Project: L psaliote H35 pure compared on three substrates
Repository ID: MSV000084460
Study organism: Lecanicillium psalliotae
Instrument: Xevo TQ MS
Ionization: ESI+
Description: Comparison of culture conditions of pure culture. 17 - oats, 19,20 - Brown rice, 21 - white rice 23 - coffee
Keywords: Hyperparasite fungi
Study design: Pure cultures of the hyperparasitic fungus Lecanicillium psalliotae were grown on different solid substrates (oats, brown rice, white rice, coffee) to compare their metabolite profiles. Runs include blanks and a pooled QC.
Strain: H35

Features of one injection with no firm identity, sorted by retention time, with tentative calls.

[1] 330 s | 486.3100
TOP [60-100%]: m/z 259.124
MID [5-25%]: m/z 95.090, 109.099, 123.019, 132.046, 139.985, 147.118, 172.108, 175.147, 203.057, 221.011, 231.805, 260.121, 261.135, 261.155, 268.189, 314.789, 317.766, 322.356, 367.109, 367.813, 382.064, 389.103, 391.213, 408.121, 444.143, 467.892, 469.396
By mass alone: 172.108 C7H14N3O2+, 123.019 C5H3N2O2+. No formula scored well. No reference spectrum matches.

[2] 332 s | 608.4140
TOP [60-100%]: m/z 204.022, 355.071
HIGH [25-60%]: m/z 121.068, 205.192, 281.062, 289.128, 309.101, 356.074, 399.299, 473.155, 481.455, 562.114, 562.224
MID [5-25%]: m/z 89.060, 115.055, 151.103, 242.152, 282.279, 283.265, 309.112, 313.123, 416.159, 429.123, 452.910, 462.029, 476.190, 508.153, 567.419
By mass alone: 115.055 C9H7+, 89.060 C4H9O2+. No formula scored well. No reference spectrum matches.

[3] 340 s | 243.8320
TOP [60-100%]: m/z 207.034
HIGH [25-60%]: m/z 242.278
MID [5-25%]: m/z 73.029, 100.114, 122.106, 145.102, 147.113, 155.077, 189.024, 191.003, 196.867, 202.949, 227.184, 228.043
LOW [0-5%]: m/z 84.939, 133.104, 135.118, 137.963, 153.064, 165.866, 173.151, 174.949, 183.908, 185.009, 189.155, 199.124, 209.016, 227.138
No formula scored well. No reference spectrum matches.

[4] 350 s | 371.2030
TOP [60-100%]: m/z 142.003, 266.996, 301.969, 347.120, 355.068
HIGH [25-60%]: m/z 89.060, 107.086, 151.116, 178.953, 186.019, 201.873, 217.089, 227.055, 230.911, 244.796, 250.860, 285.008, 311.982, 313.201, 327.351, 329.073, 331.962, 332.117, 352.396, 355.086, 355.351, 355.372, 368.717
By mass alone: 107.086 C8H11+, 89.060 C4H9O2+. No formula scored well. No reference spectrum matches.

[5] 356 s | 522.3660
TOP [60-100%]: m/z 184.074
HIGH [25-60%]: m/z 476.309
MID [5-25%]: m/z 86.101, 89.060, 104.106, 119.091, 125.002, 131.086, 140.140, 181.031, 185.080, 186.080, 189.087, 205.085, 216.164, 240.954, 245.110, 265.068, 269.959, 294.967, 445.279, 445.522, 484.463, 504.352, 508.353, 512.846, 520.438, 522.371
By mass alone: 131.086 C10H11+, 89.060 C4H9O2+. No formula scored well. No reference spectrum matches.

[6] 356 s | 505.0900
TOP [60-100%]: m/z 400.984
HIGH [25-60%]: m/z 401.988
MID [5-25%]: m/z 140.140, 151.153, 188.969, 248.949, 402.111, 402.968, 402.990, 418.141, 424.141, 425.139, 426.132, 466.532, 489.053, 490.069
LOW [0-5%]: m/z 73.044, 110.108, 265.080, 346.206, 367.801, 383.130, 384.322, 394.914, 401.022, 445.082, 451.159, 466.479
Reads as inorganic or metal-containing ion. This scan alone may not settle the call.

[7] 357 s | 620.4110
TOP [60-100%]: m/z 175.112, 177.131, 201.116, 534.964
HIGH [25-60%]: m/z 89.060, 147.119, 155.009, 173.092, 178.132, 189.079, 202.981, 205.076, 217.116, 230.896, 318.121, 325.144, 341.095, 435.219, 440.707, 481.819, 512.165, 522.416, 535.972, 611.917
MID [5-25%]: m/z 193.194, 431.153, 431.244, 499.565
By mass alone: 173.092 C7H13N2O3+, 89.060 C4H9O2+. No formula scored well. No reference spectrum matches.

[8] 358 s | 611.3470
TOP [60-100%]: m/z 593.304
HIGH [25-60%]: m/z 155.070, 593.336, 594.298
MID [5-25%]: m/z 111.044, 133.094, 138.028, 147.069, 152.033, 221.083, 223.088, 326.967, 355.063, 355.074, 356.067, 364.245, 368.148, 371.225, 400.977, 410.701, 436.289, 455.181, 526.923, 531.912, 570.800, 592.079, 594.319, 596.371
Mass differences fit NH3 to 594.319, H2O to 593.336. No formula scored well. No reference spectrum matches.
